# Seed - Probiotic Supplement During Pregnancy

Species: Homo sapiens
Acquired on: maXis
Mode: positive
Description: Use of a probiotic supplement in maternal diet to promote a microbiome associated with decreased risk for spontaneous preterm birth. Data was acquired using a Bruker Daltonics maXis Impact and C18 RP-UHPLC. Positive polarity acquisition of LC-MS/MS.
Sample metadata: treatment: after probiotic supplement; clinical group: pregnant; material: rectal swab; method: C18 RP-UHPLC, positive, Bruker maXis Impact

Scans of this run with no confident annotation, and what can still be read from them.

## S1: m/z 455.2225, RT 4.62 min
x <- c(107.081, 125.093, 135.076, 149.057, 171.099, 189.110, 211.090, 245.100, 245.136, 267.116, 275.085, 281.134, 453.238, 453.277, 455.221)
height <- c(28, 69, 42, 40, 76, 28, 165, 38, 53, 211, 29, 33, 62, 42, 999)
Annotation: Ion formula C21H36NaO9+; adduct and structure open. Another ion of the same compound would help confirm this.

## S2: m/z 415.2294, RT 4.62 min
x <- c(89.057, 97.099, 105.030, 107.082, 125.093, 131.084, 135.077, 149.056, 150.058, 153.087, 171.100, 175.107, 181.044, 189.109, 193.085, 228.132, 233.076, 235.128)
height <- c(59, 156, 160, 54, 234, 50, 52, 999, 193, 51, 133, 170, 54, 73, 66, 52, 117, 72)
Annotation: Ion formula probably C21H35O8+. A better scan would help confirm this. Some main peaks are unassigned, so the spectrum may be mixed.

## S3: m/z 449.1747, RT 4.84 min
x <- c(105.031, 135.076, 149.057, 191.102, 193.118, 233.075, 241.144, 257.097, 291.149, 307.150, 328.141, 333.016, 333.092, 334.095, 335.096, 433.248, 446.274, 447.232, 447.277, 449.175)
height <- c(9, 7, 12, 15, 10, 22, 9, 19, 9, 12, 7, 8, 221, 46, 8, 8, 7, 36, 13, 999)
ion <- c("C5H6NaO+", NA, "C7H10NaO2+", NA, "C10H18NaO2+", NA, NA, "C10H18NaO6+ (C11H12O3 lost)", NA, "C15H24NaO5+ (C6H6O4 lost)", NA, NA, "C15H18NaO7+ (C6H12O2 lost)", NA, NA, NA, NA, NA, NA, "C21H30NaO9+ precursor")
Annotation: Ion formula probably C21H30NaO9+. A better scan would help confirm this.

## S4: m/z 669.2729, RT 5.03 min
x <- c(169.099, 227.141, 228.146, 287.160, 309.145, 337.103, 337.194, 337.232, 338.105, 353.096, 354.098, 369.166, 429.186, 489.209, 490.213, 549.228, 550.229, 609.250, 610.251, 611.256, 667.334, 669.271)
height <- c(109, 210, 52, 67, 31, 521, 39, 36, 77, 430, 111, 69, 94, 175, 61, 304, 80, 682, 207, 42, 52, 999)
ion <- c(NA, NA, NA, "C16H24NaO3+", "C18H22NaO3+", NA, NA, "C18H34NaO4+", NA, NA, NA, "C20H26NaO5+", "C22H30NaO7+", "C24H34NaO9+ (C6H12O6 lost)", NA, NA, NA, "C28H42NaO13+ (C2H4O2 lost)", NA, NA, NA, "C30H46NaO15+ precursor")
Annotation: Ion formula probably C30H46NaO15+.

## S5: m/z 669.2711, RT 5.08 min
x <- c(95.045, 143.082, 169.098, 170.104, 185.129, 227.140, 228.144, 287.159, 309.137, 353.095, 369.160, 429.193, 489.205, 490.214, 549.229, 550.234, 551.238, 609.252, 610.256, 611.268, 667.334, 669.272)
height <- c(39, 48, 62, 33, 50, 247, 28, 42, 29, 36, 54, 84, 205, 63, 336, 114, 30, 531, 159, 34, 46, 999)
ion <- c("C4H8NaO+", NA, NA, NA, NA, "C14H20NaO+", NA, NA, NA, NA, NA, NA, "C24H34NaO9+ (C6H12O6 lost)", NA, NA, NA, NA, "C28H42NaO13+ (C2H4O2 lost)", NA, NA, NA, "C30H46NaO15+ precursor")
Annotation: Ion formula probably C30H46NaO15+. A better scan would help confirm this.

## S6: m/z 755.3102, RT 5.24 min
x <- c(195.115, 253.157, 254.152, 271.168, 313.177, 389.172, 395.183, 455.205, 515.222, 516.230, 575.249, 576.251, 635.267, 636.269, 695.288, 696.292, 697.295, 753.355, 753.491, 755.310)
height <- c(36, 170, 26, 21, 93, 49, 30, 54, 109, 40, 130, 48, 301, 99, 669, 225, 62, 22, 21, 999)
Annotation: Mass differences fit C2H4O2 to 695.288, C6H12O6 to 575.249. Formula candidates: C43H47O12+ (95% of fragment height).

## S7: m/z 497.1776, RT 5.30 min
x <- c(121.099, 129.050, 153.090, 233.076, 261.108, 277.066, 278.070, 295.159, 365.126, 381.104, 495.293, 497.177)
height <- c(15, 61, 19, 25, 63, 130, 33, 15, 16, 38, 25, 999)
ion <- c(NA, NA, NA, "C11H14NaO4+", "C13H18NaO4+", "C12H14NaO6+", NA, NA, "C18H21O8+ (C7H9NaO lost)", NA, NA, "C25H30NaO9+ precursor")
Annotation: Ion C25H30NaO9+, likely [M+Na]+ of C25H30O9; structure open. Class: Benzene and substituted derivatives. A better scan would help confirm this.

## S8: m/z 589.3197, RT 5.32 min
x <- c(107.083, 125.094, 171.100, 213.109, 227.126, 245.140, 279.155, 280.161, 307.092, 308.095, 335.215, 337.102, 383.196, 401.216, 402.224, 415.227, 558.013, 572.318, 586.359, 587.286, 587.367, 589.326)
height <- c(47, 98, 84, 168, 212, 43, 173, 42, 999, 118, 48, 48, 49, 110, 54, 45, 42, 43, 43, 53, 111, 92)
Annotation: Ion formula C29H49O12+; adduct and structure open. A better scan would help confirm this. Some main peaks are unassigned, so the spectrum may be mixed.

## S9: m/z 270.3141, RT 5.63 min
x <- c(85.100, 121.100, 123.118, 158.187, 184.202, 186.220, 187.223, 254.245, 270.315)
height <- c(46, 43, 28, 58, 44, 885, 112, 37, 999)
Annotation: Ion formula C18H40N+; adduct and structure open. A better scan would help confirm this.

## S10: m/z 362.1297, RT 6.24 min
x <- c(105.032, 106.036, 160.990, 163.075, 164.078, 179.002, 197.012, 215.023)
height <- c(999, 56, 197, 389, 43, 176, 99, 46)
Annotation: Not annotated.

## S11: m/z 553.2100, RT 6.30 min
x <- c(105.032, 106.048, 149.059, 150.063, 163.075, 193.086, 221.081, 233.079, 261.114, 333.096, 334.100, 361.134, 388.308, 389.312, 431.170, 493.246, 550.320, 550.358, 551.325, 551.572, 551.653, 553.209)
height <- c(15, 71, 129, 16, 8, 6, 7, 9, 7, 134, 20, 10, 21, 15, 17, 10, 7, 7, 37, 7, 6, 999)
ion <- c(NA, NA, NA, NA, NA, NA, NA, NA, "C15H17O4+", NA, NA, NA, NA, NA, NA, NA, NA, NA, NA, NA, NA, "C28H34NaO10+ precursor")
Annotation: Ion C28H34NaO10+, likely [M+Na]+ of C28H34O10; structure open.
Possible structures for C28H34O10 [M+Na]+ (probability): bis[2-(2-benzoyloxyethoxy)ethyl] hexanedioate, O=C(CCCCC(=O)OCCOCCOC(=O)c1ccccc1)OCCOCCOC(=O)c1ccccc1 (30%) | other (70%)

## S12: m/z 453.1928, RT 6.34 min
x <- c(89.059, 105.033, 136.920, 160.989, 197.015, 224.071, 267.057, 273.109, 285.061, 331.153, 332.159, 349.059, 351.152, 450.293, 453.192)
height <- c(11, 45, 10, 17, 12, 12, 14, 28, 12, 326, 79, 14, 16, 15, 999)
ion <- c(NA, "C7H5O+", NA, NA, NA, NA, NA, "C14H18NaO4+ (C10H12O3 lost)", NA, NA, NA, NA, NA, NA, "C24H30NaO7+ precursor")
Annotation: Ion formula probably C24H30NaO7+. A better scan would help confirm this.

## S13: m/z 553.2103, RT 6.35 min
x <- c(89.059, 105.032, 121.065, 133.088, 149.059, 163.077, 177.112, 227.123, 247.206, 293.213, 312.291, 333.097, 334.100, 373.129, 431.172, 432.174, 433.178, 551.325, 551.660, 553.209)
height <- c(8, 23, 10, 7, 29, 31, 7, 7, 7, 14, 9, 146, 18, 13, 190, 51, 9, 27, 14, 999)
ion <- c(NA, NA, "C8H9O+", NA, NA, "C10H11O2+", NA, NA, NA, "C18H29O3+", NA, NA, NA, NA, NA, NA, NA, NA, NA, "C28H34NaO10+ precursor")
Annotation: Ion C28H34NaO10+, likely [M+Na]+ of C28H34O10; structure open.
Possible structures for C28H34O10 [M+Na]+ (probability): bis[2-(2-benzoyloxyethoxy)ethyl] hexanedioate, O=C(CCCCC(=O)OCCOCCOC(=O)c1ccccc1)OCCOCCOC(=O)c1ccccc1 (7%) | O=C(CCC(=O)OCCOCCOC(=O)c1ccccc1)OCCCOCCCOC(=O)c1ccccc1 (in silico) (4%) | other (89%)

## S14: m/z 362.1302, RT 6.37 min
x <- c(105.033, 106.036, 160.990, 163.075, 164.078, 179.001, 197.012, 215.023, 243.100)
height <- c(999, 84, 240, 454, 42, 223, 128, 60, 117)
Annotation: Unknown.

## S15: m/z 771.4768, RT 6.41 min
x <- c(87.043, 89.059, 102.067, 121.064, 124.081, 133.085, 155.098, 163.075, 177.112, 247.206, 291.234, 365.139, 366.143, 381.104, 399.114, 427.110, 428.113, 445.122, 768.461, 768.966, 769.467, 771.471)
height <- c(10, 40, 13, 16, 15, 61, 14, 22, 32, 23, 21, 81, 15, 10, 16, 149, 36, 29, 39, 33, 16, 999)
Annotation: By mass alone: 89.059 C4H9O2+, 87.043 C4H7O2+. Possible markers: 89.059 (polyethylene glycol unit).
